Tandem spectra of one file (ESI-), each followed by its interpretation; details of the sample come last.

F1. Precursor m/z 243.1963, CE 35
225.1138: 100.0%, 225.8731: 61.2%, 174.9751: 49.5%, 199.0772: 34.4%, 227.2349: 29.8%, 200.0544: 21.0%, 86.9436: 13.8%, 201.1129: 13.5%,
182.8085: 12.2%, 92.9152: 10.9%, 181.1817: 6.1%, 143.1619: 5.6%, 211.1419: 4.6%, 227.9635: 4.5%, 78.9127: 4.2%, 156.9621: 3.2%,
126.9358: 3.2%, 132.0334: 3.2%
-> Ion formula probably C14H27O3-. Much of the strong signal is not assigned to this ion. RT 88.1 min.

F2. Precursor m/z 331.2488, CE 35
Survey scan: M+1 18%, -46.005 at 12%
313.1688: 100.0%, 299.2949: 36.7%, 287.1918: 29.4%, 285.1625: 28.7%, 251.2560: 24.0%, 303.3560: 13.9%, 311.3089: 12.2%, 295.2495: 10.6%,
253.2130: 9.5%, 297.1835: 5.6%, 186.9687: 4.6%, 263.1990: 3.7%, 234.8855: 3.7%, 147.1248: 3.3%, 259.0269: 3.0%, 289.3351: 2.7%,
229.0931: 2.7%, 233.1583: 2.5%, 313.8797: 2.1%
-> Ion formula probably C18H35O5-. Another ion of the same compound would help confirm this. Much of the strong signal is not assigned to this ion. RT 90.4 min.

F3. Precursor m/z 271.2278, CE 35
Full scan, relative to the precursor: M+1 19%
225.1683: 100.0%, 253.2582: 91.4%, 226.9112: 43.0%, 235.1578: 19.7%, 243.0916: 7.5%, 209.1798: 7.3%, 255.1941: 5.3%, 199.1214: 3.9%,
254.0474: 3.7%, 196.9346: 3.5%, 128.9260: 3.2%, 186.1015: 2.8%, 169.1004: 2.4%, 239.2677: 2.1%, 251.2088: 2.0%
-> Ion formula probably C16H31O3-. Much of the strong signal is not assigned to this ion. RT 90.3 min.

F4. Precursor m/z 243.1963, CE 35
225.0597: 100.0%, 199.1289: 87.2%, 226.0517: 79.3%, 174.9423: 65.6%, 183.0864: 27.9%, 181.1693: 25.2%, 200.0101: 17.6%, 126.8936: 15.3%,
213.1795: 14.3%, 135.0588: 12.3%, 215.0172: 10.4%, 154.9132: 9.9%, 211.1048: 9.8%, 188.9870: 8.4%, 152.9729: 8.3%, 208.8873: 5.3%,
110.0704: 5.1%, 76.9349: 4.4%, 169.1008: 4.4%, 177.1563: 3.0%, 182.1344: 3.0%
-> Ion formula probably C14H27O3-. Much of the strong signal is not assigned to this ion. RT 88.6 min.

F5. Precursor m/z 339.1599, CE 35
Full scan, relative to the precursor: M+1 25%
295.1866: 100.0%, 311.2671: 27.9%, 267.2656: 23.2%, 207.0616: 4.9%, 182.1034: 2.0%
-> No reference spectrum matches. Tentative formulas, best first: C13H27N2O6S- (40% of fragment height). RT 87.6 min.

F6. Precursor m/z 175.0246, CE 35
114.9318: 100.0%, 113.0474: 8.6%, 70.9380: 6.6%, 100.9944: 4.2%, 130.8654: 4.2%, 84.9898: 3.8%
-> Ion formula probably C6H7O6-. Much of the strong signal is not assigned to this ion. The spectrum may be mixed. RT 89.7 min.

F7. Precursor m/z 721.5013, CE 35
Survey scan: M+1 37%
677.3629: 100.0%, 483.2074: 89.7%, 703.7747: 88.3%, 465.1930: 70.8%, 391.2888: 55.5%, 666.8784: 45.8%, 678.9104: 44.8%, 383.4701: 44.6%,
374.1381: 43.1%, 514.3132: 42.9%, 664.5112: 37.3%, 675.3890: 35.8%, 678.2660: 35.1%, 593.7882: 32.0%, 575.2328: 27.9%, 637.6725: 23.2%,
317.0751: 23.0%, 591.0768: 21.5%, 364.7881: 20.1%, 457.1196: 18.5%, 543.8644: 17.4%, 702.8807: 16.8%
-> Ion formula probably C38H74O10P-. Much of the strong signal is not assigned to this ion. RT 88.8 min.

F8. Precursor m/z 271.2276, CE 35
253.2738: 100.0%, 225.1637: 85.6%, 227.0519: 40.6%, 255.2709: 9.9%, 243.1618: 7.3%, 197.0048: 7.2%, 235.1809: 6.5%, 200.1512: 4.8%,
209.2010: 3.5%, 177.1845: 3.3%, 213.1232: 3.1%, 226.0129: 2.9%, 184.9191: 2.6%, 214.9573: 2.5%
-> Ion formula probably C16H31O3-. Much of the strong signal is not assigned to this ion. RT 91.5 min.

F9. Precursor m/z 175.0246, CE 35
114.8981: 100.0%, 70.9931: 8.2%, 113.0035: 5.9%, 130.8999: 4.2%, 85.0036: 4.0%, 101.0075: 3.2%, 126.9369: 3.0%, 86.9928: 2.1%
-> Ion formula probably C6H7O6-. A better scan would help confirm this. Much of the strong signal is not assigned to this ion. RT 89.7 min.

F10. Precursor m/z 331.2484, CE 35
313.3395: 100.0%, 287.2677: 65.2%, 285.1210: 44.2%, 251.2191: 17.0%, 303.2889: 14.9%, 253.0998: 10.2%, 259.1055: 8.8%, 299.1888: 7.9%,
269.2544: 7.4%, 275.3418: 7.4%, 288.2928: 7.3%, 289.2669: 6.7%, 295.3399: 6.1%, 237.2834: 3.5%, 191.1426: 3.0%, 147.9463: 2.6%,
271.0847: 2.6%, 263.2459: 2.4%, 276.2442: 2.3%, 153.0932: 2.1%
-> Ion formula probably C18H35O5-. Another ion of the same compound would help confirm this. Much of the strong signal is not assigned to this ion. RT 90.3 min.

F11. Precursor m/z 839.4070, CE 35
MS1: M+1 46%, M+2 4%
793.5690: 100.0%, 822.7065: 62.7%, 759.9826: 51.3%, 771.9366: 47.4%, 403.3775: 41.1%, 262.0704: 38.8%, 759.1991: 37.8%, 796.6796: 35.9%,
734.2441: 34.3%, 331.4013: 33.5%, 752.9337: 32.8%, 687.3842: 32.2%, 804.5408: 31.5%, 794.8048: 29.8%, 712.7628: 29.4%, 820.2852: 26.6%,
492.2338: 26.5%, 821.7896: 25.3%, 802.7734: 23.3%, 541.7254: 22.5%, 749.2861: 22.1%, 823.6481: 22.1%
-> Ion formula probably C42H63O17-. Much of the strong signal is not assigned to this ion. RT 91.0 min.

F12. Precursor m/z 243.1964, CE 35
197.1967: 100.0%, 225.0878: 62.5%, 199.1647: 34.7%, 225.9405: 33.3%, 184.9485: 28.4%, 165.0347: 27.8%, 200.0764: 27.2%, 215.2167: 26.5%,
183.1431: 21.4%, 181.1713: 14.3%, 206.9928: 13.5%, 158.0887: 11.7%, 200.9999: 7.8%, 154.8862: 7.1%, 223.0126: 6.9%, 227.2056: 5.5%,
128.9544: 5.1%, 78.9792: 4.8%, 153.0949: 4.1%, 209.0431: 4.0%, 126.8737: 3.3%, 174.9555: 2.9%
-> Likely formula C14H28O3 ([M-H]-, ion C14H27O3-). Much of the strong signal is not assigned to this ion. RT 88.5 min.

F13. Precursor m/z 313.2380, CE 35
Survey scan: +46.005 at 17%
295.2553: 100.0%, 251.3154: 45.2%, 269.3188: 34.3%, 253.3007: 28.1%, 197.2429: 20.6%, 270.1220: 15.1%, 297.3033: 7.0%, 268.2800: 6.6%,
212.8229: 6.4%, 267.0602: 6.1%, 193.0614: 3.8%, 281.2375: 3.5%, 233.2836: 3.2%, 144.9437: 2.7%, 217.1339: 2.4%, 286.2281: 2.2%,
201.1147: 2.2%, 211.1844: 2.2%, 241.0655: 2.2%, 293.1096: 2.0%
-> Ion formula probably C18H33O4-. Much of the strong signal is not assigned to this ion. RT 88.5 min.

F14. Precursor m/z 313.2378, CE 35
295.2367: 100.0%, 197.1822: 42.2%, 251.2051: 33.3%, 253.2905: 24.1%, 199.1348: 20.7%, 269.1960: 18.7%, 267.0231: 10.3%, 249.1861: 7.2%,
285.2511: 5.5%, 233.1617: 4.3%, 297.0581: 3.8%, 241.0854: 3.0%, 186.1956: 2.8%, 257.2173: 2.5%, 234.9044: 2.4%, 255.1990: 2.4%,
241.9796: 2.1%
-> Ion formula probably C18H33O4-. Much of the strong signal is not assigned to this ion. RT 88.4 min.

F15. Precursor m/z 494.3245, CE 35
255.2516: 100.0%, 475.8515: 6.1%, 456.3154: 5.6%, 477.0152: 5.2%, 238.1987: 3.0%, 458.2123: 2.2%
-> Ion formula probably C24H49NO7P-. Much of the strong signal is not assigned to this ion. The spectrum may be mixed. RT 91.2 min.

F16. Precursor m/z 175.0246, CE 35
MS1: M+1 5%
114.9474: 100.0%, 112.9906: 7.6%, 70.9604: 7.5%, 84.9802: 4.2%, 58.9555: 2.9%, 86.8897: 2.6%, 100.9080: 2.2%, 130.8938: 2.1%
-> Ion formula probably C6H7O6-. Much of the strong signal is not assigned to this ion. RT 88.0 min.

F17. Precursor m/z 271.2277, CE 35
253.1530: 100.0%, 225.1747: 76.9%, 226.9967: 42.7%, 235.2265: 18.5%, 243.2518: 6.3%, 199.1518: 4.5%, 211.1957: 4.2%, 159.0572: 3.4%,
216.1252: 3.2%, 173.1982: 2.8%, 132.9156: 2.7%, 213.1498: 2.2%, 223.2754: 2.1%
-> Ion formula probably C16H31O3-. Much of the strong signal is not assigned to this ion. RT 90.4 min.

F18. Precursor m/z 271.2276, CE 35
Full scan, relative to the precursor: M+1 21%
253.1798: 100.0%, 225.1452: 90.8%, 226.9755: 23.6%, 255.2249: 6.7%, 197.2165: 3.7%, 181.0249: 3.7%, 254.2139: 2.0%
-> Ion formula probably C16H31O3-. Much of the strong signal is not assigned to this ion. RT 91.5 min.

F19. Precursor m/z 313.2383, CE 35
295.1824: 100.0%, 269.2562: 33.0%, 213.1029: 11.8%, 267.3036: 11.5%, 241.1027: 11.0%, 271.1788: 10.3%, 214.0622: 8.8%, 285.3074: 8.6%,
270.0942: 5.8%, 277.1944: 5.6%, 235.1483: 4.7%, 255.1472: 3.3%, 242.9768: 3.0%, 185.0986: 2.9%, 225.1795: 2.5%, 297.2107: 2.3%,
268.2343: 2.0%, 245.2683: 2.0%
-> Ion formula probably C18H33O4-. Much of the strong signal is not assigned to this ion. RT 90.4 min.

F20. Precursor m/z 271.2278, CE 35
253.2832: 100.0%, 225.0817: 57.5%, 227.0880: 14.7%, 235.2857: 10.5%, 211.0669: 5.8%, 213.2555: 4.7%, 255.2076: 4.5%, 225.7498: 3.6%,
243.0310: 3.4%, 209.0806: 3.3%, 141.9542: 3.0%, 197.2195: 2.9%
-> Ion formula probably C16H31O3-. Much of the strong signal is not assigned to this ion. RT 91.0 min.

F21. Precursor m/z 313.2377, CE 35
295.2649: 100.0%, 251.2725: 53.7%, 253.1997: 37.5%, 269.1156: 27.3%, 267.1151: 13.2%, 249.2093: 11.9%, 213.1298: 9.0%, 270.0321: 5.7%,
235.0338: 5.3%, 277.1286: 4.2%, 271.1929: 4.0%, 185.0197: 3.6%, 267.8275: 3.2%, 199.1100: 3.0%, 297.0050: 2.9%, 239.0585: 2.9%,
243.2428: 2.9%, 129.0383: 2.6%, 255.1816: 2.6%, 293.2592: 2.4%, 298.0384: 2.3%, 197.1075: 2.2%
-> Ion formula probably C18H33O4-. A better scan would help confirm this. Much of the strong signal is not assigned to this ion. RT 90.5 min.

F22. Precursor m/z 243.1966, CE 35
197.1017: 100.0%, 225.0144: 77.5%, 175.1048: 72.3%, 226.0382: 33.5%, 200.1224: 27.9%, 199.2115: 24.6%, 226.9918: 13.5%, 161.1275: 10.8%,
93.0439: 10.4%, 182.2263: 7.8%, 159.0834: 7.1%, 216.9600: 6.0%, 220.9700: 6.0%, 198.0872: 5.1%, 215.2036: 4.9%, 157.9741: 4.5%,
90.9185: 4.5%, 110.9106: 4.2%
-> Ion formula probably C14H27O3-. Much of the strong signal is not assigned to this ion. RT 88.2 min.

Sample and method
Listed for the study as a whole: Petroselinum crispum, blank sample
MS platform: LTQ-FT (Thermo Fisher Scientific)
This injection: tissue: root; organism: Petroselinum crispum; treatment: cultivation shelf grown, 15N labeled; cultivar: Paramount
Title: LC-MS analysis of parsley
Accession: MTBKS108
